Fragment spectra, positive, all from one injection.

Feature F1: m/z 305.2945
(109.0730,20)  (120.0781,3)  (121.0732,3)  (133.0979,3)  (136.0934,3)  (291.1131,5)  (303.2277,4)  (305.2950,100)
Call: Ion formula probably C20H37N2+. A better scan would help confirm this. tR 497 s.

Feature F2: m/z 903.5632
(405.2079,9)  (451.2139,19)  (452.2185,13)  (465.2289,21)  (466.2332,12)  (488.2203,9)(C33H30NO3+)  (493.2581,15)  (503.2457,54)(C25H35N4O7+)  (504.2471,20)  (521.2552,24)(C32H33N4O3+)
(522.2618,9)(C34H36NO4+)  (523.2342,11)(C31H31N4O4+)  (537.2496,41)(C32H33N4O4+)  (538.2570,53)(C34H36NO5+)  (539.2618,17)  (565.2465,47)(C35H35NO6+•)  (566.2512,18)  (607.2593,9)  (625.2672,25)(C35H37N4O7+)  (626.2659,15)
(885.5571,9)  (903.5646,100)(C55H75N4O7+ (precursor))
Call: Tentatively C=Cc1c(C)c2cc3nc(c4c5nc(cc6[nH]c(cc1[nH]2)c(C)c6CC)C(C)=C5C(=O)OC4(O)C(=O)OC)C(CCC(=O)OCC=C(C)CCCC(C)CCCC(C)CCCC(C)C)C3C or a related isomer (C55H74N4O7, [M+H]+). Likely class: Tetrapyrroles and derivatives. tR 592 s.
Candidates for C55H74N4O7 [M+H]+, with the chance of each: C=Cc1c(C)c2cc3nc(c4c5nc(cc6[nH]c(cc1[nH]2)c(C)c6CC)C(C)=C5C(=O)OC4(O)C(=O)OC)C(CCC(=O)OCC=C(C)CCCC(C)CCCC(C)CCCC(C)C)C3C 57%; not listed 43%

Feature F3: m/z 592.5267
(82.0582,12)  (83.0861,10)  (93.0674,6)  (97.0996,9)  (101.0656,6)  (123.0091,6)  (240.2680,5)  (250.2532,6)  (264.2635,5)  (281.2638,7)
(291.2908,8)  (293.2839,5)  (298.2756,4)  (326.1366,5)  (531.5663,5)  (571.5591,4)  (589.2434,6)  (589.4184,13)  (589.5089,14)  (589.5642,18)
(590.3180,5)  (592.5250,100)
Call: Ion formula probably C35H71NNaO4+. This ion alone may not settle the call. tR 562 s.

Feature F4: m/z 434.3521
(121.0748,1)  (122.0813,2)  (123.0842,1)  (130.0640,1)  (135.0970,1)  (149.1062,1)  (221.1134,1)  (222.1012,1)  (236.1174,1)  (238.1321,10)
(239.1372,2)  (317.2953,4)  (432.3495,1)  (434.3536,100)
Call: Small ions: 149.1062 C9H13N2+, 130.0640 C9H8N+, 122.0813 C4H12NO3+, 121.0748 C7H9N2+. tR 507 s.

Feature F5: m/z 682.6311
(83.0835,8)  (109.1072,14)  (157.0997,13)(C12H13+)  (245.2340,11)  (250.2409,9)  (262.2559,22)  (263.2504,8)  (280.2659,26)  (280.2946,9)  (298.2797,12)
(364.2585,8)  (384.3884,11)  (538.4821,10)(C33H64NO4+)  (629.6077,9)(C39H81O5+ (C3H3N lost))  (646.6229,18)  (647.6134,10)  (664.6194,100)(C42H82NO4+ (H2O lost))  (665.6279,44)  (665.7345,8)  (666.6418,13)
(680.6172,12)  (682.6296,67)(C42H84NO5+ (precursor))
Call: Ion formula probably C42H84NO5+. tR 502 s.

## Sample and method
Source: Homo sapiens
MS platform: maXis
Run details: clinical group: healthy; material: feces; method: reverse phase C18, ESI positive, maXis II; extract: methanol-water (1:1)
Data set: twin study
Keywords: fecal, NAFLD, twins
Repository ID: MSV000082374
